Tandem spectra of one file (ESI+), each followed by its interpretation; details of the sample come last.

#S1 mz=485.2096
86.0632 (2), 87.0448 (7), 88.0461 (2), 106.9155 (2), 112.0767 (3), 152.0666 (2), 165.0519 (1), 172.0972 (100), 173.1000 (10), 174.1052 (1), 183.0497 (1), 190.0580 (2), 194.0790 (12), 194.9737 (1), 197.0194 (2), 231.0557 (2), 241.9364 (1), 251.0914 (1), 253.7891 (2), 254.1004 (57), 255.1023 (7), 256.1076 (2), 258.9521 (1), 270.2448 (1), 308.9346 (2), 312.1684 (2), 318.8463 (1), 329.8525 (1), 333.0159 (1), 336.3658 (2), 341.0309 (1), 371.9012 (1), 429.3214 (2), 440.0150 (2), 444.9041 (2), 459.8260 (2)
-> Best ion formula, uncertain: C20H34N2NaO10+. Estimated probability 0.89. Elutes at 186 s.
Peak formulas, by exact mass: 254.1004 C10H17NNaO5+; 194.0790 C8H13NNaO3+; 172.0972 C8H14NO3+; 87.0448 C4H7O2+

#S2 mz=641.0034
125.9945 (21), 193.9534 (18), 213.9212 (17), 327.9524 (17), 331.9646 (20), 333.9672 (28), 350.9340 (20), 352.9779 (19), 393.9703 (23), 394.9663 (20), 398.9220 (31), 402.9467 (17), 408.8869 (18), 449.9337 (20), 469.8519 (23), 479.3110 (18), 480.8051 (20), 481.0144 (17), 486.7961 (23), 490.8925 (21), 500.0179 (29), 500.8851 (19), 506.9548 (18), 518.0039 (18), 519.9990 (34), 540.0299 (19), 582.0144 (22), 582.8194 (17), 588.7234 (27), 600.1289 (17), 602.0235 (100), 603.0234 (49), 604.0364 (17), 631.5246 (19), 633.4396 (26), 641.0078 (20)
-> Reads as inorganic or metal-containing ion. Estimated probability 0.65. Elutes at 70 s.

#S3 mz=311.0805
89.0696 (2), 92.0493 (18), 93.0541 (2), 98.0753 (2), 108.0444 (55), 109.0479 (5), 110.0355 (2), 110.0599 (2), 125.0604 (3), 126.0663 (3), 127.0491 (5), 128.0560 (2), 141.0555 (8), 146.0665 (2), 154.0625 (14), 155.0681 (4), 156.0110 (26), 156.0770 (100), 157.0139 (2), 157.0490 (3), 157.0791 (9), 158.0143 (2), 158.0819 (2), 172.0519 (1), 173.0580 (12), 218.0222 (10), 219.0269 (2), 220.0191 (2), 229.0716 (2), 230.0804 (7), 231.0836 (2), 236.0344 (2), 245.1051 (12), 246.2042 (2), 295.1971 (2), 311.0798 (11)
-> [M+H]+ of C12H14N4O4S, probably Sulfadimethoxine, COc1cc(NS(=O)(=O)c2ccc(N)cc2)nc(OC)n1. Likely class: Benzene and substituted derivatives. Estimated probability 0.77. Elutes at 259 s.
Peak formulas, by exact mass: 311.0798 C12H15N4O4S+ (precursor); 218.0222 C6H8N3O4S+ (piece *S(=O)(=O)Nc1cc(OC)nc(OC)n1); 173.0580 C9H7N3O+•; 156.0770 C6H10N3O2+ (piece *Nc1cc(OC)nc(OC)n1); 156.0110 C6H6NO2S+ (piece *S(=O)(=O)c1ccc(N)cc1); 154.0625 C8H10O3+•; 141.0555 C7H9O3+; 108.0444 C6H6NO+; 92.0493 C6H6N+ (piece *c1ccc(N)cc1)
Candidates for C12H14N4O4S [M+H]+, with the chance of each: Sulfadimethoxine, COc1cc(NS(=O)(=O)c2ccc(N)cc2)nc(OC)n1: 77%; sulphamoprine, COc1cc(OC)nc(NS(=O)(=O)c2ccc(N)cc2)n1: 9%; Sulfadoxine, COc1ncnc(NS(=O)(=O)c2ccc(N)cc2)c1OC: 5%; not listed: 9%

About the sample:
Organism: Rattus norvegicus
Acquired on: maXis
Preparation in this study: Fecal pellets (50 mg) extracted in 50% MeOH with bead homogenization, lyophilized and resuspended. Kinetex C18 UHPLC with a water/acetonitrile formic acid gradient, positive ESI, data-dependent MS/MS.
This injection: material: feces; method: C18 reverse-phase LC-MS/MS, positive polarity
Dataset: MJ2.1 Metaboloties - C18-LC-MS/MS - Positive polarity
